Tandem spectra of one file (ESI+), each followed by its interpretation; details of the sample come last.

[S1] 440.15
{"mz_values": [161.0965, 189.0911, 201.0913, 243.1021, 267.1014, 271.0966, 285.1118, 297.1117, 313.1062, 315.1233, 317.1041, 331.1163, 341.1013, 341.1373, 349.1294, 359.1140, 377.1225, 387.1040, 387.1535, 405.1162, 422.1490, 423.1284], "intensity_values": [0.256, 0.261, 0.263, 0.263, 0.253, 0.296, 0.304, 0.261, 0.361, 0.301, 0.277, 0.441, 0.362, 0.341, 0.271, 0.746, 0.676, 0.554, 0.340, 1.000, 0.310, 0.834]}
Unknown. Observed at 3.2 min.

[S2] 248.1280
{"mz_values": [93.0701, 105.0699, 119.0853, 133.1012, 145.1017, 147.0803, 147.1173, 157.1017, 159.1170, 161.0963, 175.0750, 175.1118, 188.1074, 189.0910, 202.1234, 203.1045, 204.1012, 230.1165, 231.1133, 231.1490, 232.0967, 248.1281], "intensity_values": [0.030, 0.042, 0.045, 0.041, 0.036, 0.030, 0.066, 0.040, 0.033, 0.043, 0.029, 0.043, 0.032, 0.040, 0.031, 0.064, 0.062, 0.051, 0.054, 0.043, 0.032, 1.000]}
Small ions: 159.1170 C12H15+, 157.1017 C12H13+, 147.1173 C11H15+, 145.1017 C11H13+, 133.1012 C10H13+, 119.0853 C9H11+, 105.0699 C8H9+, 93.0701 C7H9+. Observed at 3.6 min.

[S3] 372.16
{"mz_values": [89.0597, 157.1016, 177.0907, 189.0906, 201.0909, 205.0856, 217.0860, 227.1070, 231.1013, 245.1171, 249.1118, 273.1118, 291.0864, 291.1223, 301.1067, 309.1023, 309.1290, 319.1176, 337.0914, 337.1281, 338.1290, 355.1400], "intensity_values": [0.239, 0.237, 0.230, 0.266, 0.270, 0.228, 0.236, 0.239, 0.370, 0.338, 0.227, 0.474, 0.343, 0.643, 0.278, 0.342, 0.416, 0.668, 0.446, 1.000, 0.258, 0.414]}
Likely metal adduct ion. Confidence 0.70. Observed at 3.6 min.

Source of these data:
Source given for the study: environmental samples
MS platform: Q Exactive
Preparation in this study: Seawater extracted on PPL solid-phase cartridges, eluted with methanol; LC-MS/MS in positive mode on a Q Exactive.
Sample: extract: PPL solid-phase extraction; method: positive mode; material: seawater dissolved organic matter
Title: Marine DOM Hawaii K-Bay Survey
Keywords: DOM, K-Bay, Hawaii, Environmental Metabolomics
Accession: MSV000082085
